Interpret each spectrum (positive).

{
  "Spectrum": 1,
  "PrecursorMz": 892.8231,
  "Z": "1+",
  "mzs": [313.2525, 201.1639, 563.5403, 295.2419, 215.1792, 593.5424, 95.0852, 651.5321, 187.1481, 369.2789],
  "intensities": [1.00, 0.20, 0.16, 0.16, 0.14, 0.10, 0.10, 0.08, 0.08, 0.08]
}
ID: Ion formula probably C56H108NO6+. tR 4300 s.

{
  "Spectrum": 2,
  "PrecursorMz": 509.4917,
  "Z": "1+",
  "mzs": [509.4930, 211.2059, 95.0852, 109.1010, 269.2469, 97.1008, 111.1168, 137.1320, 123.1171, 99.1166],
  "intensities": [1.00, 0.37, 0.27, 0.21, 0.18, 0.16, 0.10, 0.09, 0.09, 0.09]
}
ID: Ion formula probably C33H65O3+. This scan alone may not settle the call. tR 4301 s.
Assigned peaks: 95.0852 C7H11+; 97.1008 C7H13+; 99.1166 C7H15+; 109.1010 C8H13+; 111.1168 C8H15+; 123.1171 C9H15+; 137.1320 C10H17+; 211.2059 C14H27O+; 269.2469 C17H33O2+; 509.4930 precursor

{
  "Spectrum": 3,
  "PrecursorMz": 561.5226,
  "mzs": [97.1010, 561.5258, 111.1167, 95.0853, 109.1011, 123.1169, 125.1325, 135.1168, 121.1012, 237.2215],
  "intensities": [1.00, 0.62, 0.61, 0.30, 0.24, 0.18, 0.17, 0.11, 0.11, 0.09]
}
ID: Candidate ion formulas, none certain: C37H69O3+ (score 0.84, explains 94%). Assuming C37H69O3+: assigned ions: 237.2215 C16H29O+, 135.1168 C10H15+, 125.1325 C9H17+, 123.1169 C9H15+, 121.1012 C9H13+, 111.1167 C8H15+, 109.1011 C8H13+, 97.1010 C7H13+, 95.0853 C7H11+. tR 4302 s.

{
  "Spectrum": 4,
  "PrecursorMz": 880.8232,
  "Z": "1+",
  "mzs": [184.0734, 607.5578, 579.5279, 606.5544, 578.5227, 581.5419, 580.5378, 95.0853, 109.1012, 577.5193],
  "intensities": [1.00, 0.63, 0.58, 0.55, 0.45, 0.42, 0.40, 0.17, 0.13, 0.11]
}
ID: Low-mass fragments fit 109.1012 C8H13+, 95.0853 C7H11+. tR 4306 s.

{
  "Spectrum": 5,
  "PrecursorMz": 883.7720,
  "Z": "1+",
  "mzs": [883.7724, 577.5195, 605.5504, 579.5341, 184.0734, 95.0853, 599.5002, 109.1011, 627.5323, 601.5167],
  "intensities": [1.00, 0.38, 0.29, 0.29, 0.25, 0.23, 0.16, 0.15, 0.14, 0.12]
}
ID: Low-mass fragments fit 109.1011 C8H13+, 95.0853 C7H11+. tR 4315 s.

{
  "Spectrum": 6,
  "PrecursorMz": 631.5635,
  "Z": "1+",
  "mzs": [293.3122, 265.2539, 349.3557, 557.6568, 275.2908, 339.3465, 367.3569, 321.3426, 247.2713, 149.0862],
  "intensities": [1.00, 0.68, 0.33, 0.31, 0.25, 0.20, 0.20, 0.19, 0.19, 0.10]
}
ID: Ion formula probably C41H75O4+. This scan alone may not settle the call. tR 4318 s.

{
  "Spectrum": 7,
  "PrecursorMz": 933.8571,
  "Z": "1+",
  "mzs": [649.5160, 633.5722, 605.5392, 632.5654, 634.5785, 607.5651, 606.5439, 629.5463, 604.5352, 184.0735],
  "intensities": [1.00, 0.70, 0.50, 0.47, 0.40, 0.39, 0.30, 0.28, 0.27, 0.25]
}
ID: Ion formula probably C58H113N2O6+. This scan alone may not settle the call. tR 4319 s.

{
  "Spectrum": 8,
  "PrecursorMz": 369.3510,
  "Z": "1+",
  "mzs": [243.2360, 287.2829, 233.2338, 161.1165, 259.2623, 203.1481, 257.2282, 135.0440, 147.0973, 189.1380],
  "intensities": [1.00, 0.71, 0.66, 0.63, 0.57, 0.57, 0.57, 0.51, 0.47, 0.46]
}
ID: The ion is C27H45+. This scan alone may not settle the call. Some main peaks are unassigned, so the spectrum may be mixed. tR 4323 s.

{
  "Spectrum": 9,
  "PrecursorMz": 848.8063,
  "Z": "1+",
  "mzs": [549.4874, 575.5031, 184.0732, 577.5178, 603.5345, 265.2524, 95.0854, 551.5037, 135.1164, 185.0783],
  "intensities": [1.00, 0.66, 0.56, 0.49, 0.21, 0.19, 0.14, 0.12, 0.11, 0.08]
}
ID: Low-mass fragments fit 135.1164 C10H15+, 95.0854 C7H11+. tR 4324 s.

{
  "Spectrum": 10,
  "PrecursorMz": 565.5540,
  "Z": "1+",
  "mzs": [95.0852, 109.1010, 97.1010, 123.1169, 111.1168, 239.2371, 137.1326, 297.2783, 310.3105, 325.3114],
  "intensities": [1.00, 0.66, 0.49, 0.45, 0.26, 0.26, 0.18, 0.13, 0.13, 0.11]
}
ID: Candidate ion formulas, none certain: C37H73O3+ (score 0.81, explains 86%). The first would be C37H72O3 as [M+H]+. Assuming C37H73O3+: main product ions: 325.3114 C21H41O2+, 297.2783 C19H37O2+, 239.2371 C16H31O+, 137.1326 C10H17+, 123.1169 C9H15+, 111.1168 C8H15+, 109.1010 C8H13+, 97.1010 C7H13+, 95.0852 C7H11+. tR 4325 s.

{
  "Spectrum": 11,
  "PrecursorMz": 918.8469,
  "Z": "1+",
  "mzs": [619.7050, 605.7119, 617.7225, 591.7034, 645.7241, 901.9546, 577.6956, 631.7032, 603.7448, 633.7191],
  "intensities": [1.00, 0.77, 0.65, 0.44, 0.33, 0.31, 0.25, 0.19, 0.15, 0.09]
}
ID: Ion formula probably C58H112NO6+. tR 4331 s.

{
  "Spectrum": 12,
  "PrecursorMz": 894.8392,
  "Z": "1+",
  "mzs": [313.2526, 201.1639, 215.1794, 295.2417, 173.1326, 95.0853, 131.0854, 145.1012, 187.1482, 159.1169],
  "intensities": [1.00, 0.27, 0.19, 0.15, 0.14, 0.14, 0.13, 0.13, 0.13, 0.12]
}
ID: Ion formula probably C56H110NO6+. tR 4338 s.

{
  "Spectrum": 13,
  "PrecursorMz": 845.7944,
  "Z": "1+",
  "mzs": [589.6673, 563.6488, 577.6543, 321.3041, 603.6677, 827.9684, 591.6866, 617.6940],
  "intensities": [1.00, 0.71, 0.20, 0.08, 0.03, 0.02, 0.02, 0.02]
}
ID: Ion formula probably C55H105O5+. This scan alone may not settle the call. tR 4341 s.

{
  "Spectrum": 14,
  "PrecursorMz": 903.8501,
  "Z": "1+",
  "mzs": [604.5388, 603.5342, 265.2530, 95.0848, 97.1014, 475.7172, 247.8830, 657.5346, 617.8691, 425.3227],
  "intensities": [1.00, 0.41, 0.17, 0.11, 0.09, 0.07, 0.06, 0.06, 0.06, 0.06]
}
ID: Ion formula probably C57H111N2O5+. Another ion of the same compound would help confirm this. tR 4341 s.

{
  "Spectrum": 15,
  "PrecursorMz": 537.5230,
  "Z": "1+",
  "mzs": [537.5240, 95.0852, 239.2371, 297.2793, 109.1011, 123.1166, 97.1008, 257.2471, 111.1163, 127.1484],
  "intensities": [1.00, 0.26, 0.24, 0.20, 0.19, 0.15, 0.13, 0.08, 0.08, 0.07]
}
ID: Candidate ion formulas, none certain: C35H69O3+ (score 0.88, explains 82%). The first would be C35H68O3 as [M+H]+. Assuming C35H69O3+: fragment formulas: 297.2793 C19H37O2+, 257.2471 C16H33O2+, 239.2371 C16H31O+, 127.1484 C9H19+, 123.1166 C9H15+, 111.1163 C8H15+, 109.1011 C8H13+, 97.1008 C7H13+, 95.0852 C7H11+. tR 4348 s.

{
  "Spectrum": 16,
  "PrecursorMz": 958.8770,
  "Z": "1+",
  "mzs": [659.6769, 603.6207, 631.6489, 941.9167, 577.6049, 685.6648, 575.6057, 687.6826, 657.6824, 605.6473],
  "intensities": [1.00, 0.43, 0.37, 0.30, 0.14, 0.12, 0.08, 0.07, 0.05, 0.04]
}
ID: Ion formula probably C61H116NO6+. This scan alone may not settle the call. tR 4349 s.

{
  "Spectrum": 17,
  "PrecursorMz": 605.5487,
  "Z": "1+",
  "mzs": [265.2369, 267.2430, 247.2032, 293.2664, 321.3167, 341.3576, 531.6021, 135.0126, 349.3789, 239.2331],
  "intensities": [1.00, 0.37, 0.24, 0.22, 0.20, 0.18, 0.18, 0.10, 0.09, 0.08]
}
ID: Ion formula probably C39H73O4+. This scan alone may not settle the call. tR 4350 s.

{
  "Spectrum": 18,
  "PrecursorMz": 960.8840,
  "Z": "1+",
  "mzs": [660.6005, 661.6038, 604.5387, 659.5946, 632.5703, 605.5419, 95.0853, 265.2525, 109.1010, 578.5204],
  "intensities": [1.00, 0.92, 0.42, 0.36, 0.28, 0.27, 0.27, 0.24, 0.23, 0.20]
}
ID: The ion is C61H116NO6+. What was isolated is the M+2 isotope of that ion. tR 4353 s.

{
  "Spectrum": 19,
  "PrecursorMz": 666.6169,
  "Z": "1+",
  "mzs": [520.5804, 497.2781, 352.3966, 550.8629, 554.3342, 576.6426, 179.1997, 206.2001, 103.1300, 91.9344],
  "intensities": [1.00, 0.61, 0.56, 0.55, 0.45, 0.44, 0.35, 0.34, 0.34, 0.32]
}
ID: The ion is C45H80NO2+. This scan alone may not settle the call. tR 4354 s.

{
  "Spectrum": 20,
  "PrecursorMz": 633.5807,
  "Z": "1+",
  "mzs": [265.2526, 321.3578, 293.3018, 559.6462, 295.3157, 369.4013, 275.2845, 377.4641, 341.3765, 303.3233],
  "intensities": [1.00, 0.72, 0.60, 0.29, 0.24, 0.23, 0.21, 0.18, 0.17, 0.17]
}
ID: Ion formula probably C41H77O4+. tR 4355 s.

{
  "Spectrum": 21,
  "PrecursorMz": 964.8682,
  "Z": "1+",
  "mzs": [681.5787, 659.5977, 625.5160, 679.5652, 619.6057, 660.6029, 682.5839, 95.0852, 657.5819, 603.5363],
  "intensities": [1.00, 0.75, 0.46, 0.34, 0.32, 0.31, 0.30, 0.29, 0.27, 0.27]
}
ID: Ion formula probably C63H114NO5+. This scan alone may not settle the call. tR 4360 s.
Assigned peaks: 95.0852 C7H11+; 603.5363 C39H71O4+; 619.6057 C44H77N+•; 657.5819 C43H77O4+; 659.5977 C43H79O4+; 679.5652 C45H75O4+; 681.5787 C45H77O4+

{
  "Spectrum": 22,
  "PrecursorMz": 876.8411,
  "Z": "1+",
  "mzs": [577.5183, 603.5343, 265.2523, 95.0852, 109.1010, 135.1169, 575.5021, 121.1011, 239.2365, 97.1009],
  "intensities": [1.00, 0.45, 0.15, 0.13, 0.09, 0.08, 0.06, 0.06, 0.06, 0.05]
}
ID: Low-mass fragments fit 135.1169 C10H15+, 121.1011 C9H13+, 109.1010 C8H13+, 97.1009 C7H13+, 95.0852 C7H11+. tR 4361 s.

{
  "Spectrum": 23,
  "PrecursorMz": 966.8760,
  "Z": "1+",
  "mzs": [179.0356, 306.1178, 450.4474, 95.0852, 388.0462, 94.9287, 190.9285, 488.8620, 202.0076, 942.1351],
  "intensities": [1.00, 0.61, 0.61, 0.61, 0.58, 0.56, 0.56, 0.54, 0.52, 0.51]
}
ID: Ion formula probably C63H114NO5+. What was isolated is the M+2 isotope of that ion. tR 4364 s.

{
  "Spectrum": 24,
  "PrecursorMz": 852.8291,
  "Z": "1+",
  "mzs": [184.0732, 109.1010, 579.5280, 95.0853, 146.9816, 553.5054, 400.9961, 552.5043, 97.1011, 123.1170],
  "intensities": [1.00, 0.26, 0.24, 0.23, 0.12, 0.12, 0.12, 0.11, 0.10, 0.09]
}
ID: Low-mass fragments fit 123.1170 C9H15+, 109.1010 C8H13+, 97.1011 C7H13+, 95.0853 C7H11+. tR 4367 s.

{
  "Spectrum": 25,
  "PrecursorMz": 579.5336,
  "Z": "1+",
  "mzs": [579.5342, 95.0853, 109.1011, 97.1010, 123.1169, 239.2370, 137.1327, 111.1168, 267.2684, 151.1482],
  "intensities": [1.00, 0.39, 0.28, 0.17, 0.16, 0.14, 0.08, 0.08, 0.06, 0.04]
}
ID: Ion formula probably C37H71O4+. tR 4372 s.
Assigned peaks: 95.0853 C7H11+; 97.1010 C7H13+; 109.1011 C8H13+; 111.1168 C8H15+; 123.1169 C9H15+; 137.1327 C10H17+; 151.1482 C11H19+; 239.2370 C16H31O+; 267.2684 C18H35O+; 579.5342 precursor

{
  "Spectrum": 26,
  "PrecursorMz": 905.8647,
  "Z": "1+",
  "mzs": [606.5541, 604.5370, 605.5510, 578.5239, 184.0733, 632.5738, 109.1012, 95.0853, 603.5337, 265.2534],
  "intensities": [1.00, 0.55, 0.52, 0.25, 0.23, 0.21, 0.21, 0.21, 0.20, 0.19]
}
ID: Ion formula probably C57H113N2O5+. This scan alone may not settle the call. tR 4378 s.

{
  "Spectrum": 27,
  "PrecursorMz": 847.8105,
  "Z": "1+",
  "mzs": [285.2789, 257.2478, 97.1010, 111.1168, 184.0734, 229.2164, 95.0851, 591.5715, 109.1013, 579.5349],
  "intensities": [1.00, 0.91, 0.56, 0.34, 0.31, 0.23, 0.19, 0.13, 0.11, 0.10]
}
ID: Low-mass fragments fit 111.1168 C8H15+, 109.1013 C8H13+, 97.1010 C7H13+, 95.0851 C7H11+. tR 4380 s.

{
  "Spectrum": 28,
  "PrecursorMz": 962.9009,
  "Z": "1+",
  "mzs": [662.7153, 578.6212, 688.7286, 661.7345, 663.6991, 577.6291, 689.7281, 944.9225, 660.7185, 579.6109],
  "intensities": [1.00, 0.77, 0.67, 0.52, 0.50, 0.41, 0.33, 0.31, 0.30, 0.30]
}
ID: Ion formula probably C61H118NO6+. What was isolated is the M+2 isotope of that ion. tR 4385 s.

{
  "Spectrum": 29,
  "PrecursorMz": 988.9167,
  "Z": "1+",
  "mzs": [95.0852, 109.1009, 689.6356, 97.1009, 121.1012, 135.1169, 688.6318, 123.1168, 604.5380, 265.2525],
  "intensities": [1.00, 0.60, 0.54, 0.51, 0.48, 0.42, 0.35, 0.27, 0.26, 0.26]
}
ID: Ion formula probably C63H120NO6+. tR 4386 s.

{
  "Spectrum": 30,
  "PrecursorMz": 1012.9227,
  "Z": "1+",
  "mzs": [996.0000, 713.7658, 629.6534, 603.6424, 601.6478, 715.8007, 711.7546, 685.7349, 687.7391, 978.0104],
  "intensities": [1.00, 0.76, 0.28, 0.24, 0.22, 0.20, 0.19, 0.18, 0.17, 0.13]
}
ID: The ion is C65H122NO6+. This scan alone may not settle the call. tR 4391 s.

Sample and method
Sample origin: Homo sapiens
Mass spectrometer: LTQ Orbitrap Velos
Preparation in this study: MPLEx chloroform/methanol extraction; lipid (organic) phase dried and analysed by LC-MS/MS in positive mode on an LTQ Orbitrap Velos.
Treatment: MERS-CoV delta4b mutant infection
Time: 0 hours
Method: lipidomics, positive mode
Material: Calu-3 2B4 cells
Study: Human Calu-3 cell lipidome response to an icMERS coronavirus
